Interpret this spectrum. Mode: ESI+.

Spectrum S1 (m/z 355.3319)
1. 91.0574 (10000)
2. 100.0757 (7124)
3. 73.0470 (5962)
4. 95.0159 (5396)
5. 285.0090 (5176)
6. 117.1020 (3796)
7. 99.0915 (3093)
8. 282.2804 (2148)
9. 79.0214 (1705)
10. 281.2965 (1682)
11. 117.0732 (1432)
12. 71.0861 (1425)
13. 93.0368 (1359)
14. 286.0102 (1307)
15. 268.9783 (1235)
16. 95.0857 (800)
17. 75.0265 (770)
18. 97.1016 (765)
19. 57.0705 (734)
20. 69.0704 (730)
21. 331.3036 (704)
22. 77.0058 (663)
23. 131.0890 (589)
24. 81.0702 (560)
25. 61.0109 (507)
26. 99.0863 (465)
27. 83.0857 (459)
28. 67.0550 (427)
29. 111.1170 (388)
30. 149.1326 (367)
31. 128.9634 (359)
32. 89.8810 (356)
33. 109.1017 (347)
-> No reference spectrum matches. No formula scored well. Observed at 165 s.

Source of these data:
Mass spectrometer: Q Exactive
Study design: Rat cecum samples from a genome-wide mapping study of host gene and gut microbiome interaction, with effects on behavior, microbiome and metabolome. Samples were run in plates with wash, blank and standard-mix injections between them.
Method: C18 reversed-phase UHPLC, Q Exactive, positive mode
Run type: blank
Data set: SEED - Rat Cecum
